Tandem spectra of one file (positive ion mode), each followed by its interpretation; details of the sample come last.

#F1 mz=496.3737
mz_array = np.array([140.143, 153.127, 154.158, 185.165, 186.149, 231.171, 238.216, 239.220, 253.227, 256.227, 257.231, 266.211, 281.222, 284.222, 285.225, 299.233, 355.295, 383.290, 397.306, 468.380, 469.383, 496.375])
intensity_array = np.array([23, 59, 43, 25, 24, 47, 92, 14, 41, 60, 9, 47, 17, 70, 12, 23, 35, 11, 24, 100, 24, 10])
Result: Tentative composition C27H50N3O5+. A better scan would help confirm this. Observed at 11.2 min.

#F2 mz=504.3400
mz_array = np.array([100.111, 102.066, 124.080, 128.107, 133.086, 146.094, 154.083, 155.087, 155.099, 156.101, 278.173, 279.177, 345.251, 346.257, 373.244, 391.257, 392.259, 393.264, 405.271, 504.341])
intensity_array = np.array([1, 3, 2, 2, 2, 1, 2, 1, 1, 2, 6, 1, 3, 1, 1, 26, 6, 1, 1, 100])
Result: Fragments with one fitting formula: 156.101 C8H14NO2+, 128.107 C7H14NO+. No formula scored well. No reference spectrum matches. Observed at 10.7 min.

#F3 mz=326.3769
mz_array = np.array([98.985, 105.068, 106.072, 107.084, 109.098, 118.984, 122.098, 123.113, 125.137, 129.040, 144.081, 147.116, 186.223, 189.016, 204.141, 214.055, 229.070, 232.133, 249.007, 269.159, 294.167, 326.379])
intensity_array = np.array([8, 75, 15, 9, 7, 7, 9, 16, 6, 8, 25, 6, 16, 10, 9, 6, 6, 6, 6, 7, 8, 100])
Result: Fragments with one fitting formula: 107.084 C8H11+, 105.068 C8H9+. No formula scored well. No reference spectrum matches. Observed at 11.1 min.

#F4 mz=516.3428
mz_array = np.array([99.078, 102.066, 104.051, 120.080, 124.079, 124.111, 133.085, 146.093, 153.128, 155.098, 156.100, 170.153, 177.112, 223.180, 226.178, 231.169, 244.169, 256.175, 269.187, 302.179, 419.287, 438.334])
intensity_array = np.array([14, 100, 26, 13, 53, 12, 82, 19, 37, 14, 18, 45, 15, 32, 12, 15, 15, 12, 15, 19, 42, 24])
annotation = ["", "C3H8N3O+", "", "C8H10N+", "", "C8H14N+", "", "", "", "", "C8H14NO2+", "", "", "", "C13H24NO2+", "C11H23N2O3+", "", "", "", "", "C24H39N2O4+ loss of C5H7NO", ""]
Result: Tentative composition C29H46N3O5+. A better scan would help confirm this. Confidence 0.64. Observed at 10.7 min.

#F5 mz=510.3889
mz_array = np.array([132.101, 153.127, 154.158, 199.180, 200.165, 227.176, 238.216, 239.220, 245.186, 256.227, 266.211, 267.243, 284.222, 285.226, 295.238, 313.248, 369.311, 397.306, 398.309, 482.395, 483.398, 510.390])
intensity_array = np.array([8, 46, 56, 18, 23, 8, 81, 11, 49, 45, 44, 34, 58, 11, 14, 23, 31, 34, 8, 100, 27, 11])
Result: Tentative composition C28H52N3O5+. Another ion of the same compound would help confirm this. Observed at 11.7 min.

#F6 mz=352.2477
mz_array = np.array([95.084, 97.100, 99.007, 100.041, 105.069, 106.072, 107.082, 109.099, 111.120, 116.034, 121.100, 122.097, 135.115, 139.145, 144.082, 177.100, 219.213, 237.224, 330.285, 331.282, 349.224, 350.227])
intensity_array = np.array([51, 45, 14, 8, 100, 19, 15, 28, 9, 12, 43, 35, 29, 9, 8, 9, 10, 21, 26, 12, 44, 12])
annotation = ["C7H11+", "C7H13+", "C4H3O3+", "", "C8H9+", "", "", "", "", "", "C9H13+", "", "C10H15+", "", "", "", "", "", "", "", "", ""]
Result: Tentative composition C20H34NO4+. Confidence 0.56. Observed at 10.4 min.

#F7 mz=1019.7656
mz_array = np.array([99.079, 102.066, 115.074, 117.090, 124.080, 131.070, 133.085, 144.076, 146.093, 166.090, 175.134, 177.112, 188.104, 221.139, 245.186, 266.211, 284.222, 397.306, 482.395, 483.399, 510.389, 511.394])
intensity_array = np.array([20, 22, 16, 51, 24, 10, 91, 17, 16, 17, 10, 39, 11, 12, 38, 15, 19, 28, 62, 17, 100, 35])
annotation = ["C6H11O+", "", "C6H11O2+", "C6H13O2+", "", "C6H11O3+", "", "", "", "", "C12H17N+•", "", "", "", "C15H23N3+•", "", "C19H28N2+•", "C27H41O2+", "C32H52NO2+", "", "C33H52NO3+", ""]
Result: C56H103N6O10+; most likely C28H51N3O5 as [2M+H]+. No structure assigned. Another ion of the same compound would help confirm this. Confidence 0.78. Observed at 11.7 min.

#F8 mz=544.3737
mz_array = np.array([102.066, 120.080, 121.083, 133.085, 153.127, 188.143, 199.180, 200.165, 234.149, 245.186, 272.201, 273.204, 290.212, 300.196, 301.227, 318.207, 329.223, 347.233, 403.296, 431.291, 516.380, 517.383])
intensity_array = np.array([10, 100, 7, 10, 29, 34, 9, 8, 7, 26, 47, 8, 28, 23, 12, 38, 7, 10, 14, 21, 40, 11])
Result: Fragments with one fitting formula: 153.127 C10H17O+, 133.085 C6H13O3+, 120.080 C8H10N+. Possible markers: 120.080 (phenylalanine immonium). No formula scored well. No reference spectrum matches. Observed at 11.6 min.

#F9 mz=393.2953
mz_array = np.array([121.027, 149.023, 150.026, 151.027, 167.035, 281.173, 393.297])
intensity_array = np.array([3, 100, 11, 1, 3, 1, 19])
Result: C22H42NaO4+; most likely C22H42O4 as [M+Na]+. No structure assigned. Observed at 14.4 min.

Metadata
Organism or sample type: Photorhabdus or Xenorhabdus
Mass spectrometer: impact
Preparation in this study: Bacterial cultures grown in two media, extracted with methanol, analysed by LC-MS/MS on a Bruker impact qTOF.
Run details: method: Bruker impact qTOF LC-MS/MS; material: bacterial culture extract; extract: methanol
Study: PhotoXeno Thai screen
